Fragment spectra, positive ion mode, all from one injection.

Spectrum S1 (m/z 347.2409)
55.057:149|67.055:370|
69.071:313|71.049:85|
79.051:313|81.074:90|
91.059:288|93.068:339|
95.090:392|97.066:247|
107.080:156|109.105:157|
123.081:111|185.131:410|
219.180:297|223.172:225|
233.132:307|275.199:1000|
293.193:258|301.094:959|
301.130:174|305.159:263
By mass alone: 97.066 C6H9O+, 69.071 C5H9+, 67.055 C5H7+. Formula: undetermined. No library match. Retention time: 15.6 min.

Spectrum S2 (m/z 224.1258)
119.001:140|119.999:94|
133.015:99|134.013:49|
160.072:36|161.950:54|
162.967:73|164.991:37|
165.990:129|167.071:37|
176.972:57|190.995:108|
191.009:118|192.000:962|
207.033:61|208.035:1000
The ion is C10H19NNaO3+. Another ion of the same compound would help confirm this. Some main peaks are unassigned, so the spectrum may be mixed. Retention time: 15.6 min.

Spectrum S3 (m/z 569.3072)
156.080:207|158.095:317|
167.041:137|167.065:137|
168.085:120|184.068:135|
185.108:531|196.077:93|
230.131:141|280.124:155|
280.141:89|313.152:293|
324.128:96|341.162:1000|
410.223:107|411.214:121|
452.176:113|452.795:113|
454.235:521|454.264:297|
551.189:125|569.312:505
C29H41N6O6+; most likely C29H40N6O6 as [M+H]+. No structure assigned. This scan alone may not settle the call. Retention time: 15.6 min.
Peak formulas, by exact mass: 185.108: C12H13N2+; 196.077: C13H10NO+; 280.124: C22H16+•; 280.141: C12H18N5O3+; 313.152: C13H21N4O5+; 341.162: C18H21N4O3+; 410.223: C27H28N3O+ (loss of C2H13N3O5); 411.214: C21H27N6O3+ (loss of C8H14O3); 454.235: C25H32N3O5+ (loss of C4H9N3O); 569.312: precursor

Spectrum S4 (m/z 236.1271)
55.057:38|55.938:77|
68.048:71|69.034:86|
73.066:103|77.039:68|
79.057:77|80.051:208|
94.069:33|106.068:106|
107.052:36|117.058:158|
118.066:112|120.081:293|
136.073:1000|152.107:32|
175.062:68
Tentative composition C13H18NO3+. This scan alone may not settle the call. Some main peaks are unassigned, so the spectrum may be mixed. Retention time: 16.0 min.

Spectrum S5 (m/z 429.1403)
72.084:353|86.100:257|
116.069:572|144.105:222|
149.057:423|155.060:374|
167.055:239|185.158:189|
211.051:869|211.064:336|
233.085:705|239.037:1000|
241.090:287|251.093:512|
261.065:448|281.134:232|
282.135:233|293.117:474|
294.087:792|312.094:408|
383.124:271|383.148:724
Candidate ion formulas, none certain: C20H21N4O7+, score 0.10. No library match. Retention time: 15.9 min.

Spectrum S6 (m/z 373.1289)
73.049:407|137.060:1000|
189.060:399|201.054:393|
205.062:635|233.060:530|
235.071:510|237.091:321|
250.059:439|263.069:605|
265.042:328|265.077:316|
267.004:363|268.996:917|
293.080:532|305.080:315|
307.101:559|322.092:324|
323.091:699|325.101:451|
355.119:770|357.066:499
Precursor loses H2O to 355.119. Formula: undetermined. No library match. Retention time: 15.6 min.

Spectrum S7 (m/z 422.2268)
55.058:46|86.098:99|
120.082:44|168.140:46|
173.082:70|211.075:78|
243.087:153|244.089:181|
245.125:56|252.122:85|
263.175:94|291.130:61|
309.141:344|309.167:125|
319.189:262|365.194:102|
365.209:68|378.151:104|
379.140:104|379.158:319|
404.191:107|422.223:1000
By mass alone: 120.082 C8H10N+. Formula: undetermined. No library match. Retention time: 15.4 min.

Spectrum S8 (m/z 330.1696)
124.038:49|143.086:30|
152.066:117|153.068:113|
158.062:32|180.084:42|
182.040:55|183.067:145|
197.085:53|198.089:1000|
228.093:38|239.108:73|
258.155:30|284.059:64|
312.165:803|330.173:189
The ion is C19H24NO4+. This scan alone may not settle the call. Retention time: 15.7 min.
Peak formulas, by exact mass: 183.067: C9H11O4+ (loss of C10H13N); 198.089: C10H14O4+•; 239.108: C16H15O2+ (loss of C3H9NO2); 330.173: precursor

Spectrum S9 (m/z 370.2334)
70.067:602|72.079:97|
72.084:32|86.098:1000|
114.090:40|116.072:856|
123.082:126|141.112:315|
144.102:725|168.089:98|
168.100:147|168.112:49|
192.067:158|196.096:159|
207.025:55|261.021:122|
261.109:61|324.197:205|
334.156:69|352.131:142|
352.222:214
By mass alone: 116.072 C5H10NO2+, 86.098 C5H12N+. Often a marker: 86.098 (leucine or isoleucine immonium); isomers are possible. Candidate ion formulas, none certain: C18H32N3O5+, score 0.47. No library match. Retention time: 15.5 min.

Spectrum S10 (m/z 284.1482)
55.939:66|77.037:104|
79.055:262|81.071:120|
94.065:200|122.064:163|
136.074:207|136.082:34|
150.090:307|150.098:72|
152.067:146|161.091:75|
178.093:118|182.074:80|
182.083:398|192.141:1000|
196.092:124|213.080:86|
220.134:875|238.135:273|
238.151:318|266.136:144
Precursor loses CH2O2 + H2O to 220.134. By mass alone: 161.091 C6H13N2O3+, 94.065 C6H8N+, 81.071 C6H9+, 79.055 C6H7+. Formula: undetermined. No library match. Retention time: 15.9 min.

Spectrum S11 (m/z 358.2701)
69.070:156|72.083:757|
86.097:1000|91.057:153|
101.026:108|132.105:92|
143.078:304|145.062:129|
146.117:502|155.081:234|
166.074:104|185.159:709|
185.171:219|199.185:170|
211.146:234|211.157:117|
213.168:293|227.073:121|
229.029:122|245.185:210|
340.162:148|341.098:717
C18H36N3O4+; most likely C18H35N3O4 as [M+H]+. No structure assigned. Retention time: 15.6 min.

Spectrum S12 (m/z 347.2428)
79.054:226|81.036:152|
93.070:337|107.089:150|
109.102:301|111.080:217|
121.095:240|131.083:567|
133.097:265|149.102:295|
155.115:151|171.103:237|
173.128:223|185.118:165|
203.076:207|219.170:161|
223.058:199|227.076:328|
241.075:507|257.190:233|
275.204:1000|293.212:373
C18H35O6+; most likely C18H34O6 as [M+H]+. No structure assigned. Some main peaks are unassigned, so the spectrum may be mixed. Retention time: 15.9 min.

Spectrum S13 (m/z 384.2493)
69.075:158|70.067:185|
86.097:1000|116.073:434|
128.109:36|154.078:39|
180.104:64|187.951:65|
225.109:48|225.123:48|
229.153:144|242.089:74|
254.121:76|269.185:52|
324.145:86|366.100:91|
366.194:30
Tentative composition C19H34N3O5+. Another ion of the same compound would help confirm this. Retention time: 15.6 min.
Peak formulas, by exact mass: 86.097: C5H12N+; 225.123: C11H17N2O3+ (loss of C8H17NO2)

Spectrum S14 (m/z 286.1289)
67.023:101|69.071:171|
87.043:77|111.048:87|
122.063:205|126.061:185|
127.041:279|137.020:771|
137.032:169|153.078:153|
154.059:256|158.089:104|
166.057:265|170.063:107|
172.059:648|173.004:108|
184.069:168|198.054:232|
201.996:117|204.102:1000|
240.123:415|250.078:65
Tentative composition C13H20NO6+. This scan alone may not settle the call. Retention time: 15.9 min.

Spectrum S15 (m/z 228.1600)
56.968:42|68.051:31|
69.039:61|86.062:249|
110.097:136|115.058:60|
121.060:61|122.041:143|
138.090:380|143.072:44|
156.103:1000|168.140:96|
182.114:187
The ion is C12H22NO3+. This scan alone may not settle the call. Retention time: 15.7 min.
Peak formulas, by exact mass: 110.097: C7H12N+ (loss of C5H10O3); 156.103: C8H14NO2+ (loss of C4H8O)

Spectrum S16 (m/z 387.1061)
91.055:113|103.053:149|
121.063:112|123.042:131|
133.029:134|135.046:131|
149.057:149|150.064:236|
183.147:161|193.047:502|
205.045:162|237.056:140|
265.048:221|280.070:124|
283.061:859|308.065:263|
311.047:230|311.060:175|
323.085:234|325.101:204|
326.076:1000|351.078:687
Tentative composition C20H19O8+. This scan alone may not settle the call. Some main peaks are unassigned, so the spectrum may be mixed. Retention time: 15.9 min.

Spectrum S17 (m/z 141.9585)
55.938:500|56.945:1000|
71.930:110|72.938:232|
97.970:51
Likely inorganic or metal-containing ion. Retention time: 15.8 min.

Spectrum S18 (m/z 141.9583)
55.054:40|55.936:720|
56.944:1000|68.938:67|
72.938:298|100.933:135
Likely inorganic or metal-containing ion. Retention time: 15.6 min.

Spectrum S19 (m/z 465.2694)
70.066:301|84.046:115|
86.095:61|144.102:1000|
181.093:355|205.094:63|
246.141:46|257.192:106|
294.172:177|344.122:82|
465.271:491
By mass alone: 86.095 C5H12N+, 84.046 C4H6NO+, 70.066 C4H8N+. Often a marker: 70.066 (proline immonium); isomers are possible. Candidate ion formulas, none certain: C23H37N4O6+, score 0.09. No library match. Retention time: 15.9 min.

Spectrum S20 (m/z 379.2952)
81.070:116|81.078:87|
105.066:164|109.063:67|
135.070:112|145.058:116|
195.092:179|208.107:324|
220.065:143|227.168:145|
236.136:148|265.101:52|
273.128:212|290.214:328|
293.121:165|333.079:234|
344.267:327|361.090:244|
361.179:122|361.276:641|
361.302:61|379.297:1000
The ion is C22H39N2O3+. This scan alone may not settle the call. Retention time: 15.8 min.

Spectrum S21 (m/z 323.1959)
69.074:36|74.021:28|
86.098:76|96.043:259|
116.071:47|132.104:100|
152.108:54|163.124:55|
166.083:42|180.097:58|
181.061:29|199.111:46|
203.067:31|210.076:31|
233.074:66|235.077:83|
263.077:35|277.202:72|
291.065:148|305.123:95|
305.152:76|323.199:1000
Tentative composition C17H27N2O4+. Another ion of the same compound would help confirm this. Retention time: 15.6 min.

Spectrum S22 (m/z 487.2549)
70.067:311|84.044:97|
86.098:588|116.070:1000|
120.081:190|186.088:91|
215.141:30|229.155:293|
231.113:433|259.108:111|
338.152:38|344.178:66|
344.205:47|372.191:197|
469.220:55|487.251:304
C25H35N4O6+; most likely C25H34N4O6 as [M+H]+. No structure assigned. Likely class: Polypeptides. Retention time: 15.8 min.
Peak formulas, by exact mass: 84.044: C4H6NO+; 86.098: C5H12N+; 116.070: C5H10NO2+; 120.081: C8H10N+; 186.088: C7H12N3O3+; 229.155: C11H21N2O3+; 231.113: C13H15N2O2+; 259.108: C14H15N2O3+; 372.191: C20H26N3O4+ (loss of C5H9NO2); 487.251: precursor
Structure candidates for C25H34N4O6 [M+H]+, most likely first: 0.09 CC(C)CC(NC(=O)C(Cc1ccccc1)NC(=O)C1CCC(=O)N1)C(=O)N1CCCC1C(=O)O (in silico); 0.05 CCC(C)C(NC(=O)C(Cc1ccccc1)NC(=O)C1CCC(=O)N1)C(=O)N1CCCC1C(=O)O (in silico); 0.86 not listed

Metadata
Source given for the study: vinegar
MS platform: Agilent 5977B,  TripleTOF5600
Material: commercial vinegar
Project: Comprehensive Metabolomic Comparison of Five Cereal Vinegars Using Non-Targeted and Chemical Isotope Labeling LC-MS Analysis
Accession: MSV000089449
